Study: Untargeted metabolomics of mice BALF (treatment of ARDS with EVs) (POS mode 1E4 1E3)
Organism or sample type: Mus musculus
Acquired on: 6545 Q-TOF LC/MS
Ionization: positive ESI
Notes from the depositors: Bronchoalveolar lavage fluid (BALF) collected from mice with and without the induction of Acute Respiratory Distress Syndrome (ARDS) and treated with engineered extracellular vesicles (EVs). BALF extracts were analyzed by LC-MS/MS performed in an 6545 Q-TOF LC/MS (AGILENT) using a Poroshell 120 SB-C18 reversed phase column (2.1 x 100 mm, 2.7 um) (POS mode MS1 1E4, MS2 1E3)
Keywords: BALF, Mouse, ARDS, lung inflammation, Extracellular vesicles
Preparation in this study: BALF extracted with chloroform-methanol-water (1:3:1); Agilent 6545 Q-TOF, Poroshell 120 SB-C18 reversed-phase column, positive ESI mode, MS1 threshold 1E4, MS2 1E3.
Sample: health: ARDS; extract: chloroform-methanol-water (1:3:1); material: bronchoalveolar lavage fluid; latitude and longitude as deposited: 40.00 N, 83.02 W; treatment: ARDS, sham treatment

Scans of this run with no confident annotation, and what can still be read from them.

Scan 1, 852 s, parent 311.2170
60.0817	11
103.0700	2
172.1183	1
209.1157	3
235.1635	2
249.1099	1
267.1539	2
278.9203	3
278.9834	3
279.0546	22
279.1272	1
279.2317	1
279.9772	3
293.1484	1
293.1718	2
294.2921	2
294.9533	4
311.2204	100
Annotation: No confident match or formula.

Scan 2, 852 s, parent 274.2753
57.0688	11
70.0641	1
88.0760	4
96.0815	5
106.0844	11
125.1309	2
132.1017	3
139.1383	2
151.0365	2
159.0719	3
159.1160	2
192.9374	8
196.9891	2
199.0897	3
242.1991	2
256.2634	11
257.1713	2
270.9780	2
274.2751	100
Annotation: Tentatively Lauryldiethanolamine, CCCCCCCCCCCCN(CCO)CCO or a related isomer (C16H35NO2, [M+H]+).

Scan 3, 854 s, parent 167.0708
77.0380	8	C6H5+
79.0553	15
95.0489	5	C6H7O+
105.0338	100	C7H5O+
135.0211	15
Annotation: Tentatively 2-Hydroxyethyl benzoate, O=C(OCCO)c1ccccc1 or a related isomer (C9H10O3, [M+H]+). Likely class: Benzene and substituted derivatives.
Chance of each structure for C9H10O3 [M+H]+: 2-Hydroxyethyl benzoate, O=C(OCCO)c1ccccc1 (0.43) | not listed (0.57)

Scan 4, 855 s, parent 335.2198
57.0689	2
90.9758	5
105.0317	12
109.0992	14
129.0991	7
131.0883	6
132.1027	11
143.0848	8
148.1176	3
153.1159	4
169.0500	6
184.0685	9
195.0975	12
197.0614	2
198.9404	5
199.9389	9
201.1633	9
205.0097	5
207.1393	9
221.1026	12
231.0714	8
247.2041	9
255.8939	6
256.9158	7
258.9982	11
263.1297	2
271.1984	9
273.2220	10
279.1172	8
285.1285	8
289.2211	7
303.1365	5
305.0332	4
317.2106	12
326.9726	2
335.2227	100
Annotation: Not annotated.

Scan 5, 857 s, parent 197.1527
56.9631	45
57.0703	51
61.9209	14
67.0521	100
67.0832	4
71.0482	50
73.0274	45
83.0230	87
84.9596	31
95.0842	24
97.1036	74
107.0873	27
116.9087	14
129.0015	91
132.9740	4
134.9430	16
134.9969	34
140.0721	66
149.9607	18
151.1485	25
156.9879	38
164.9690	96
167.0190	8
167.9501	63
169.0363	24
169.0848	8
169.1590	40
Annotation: Tentative composition C12H21O2+. This scan alone may not settle the call. Much of the strong signal is not assigned to this ion.

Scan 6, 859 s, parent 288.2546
70.0657	20	C4H8N+
73.0312	6
83.0816	4
88.0763	100	C4H10NO+
90.9764	5
95.0843	8
106.0857	31	C4H12NO2+
180.9143	5
198.9158	6
227.2015	47	C14H27O2+
228.1830	4
231.2534	4
288.2553	25	C16H34NO3+ precursor
Annotation: Tentatively Lauryl diethanolamide, CCCCCCCCCCCC(=O)N(CCO)CCO or a related isomer (C16H33NO3, [M+H]+). This scan alone may not settle the call.
Chance of each structure for C16H33NO3 [M+H]+: Lauryl diethanolamide, CCCCCCCCCCCC(=O)N(CCO)CCO (0.54) | 2-(2-hydroxyethylamino)ethyl dodecanoate, CCCCCCCCCCCC(=O)OCCNCCO (0.05) | not listed (0.41)

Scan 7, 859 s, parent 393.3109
85.1026	5
121.1021	4	C9H13+
147.1129	8	C6H15N2O2+
149.1344	5
192.9562	4
248.2390	5
252.9771	5
266.2491	47	C17H32NO+
309.1748	4
313.2053	5
331.1508	5
332.9934	4
345.9150	6
346.9772	6
347.1533	5
357.2897	7	C23H37N2O+
375.3000	100	C23H39N2O2+
393.3135	81	C23H41N2O3+ precursor
Annotation: Likely formula C23H40N2O3 ([M+H]+, ion C23H41N2O3+).

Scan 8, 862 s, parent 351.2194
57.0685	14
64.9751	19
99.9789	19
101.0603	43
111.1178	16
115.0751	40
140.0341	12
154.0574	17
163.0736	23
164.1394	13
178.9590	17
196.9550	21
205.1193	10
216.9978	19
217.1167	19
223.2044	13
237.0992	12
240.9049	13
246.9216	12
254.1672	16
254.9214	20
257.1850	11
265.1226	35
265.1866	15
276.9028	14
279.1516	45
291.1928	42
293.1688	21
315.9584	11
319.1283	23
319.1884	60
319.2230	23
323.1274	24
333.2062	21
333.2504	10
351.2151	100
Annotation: Tentative composition C20H31O5+. This spectrum alone may not be enough to confirm it.
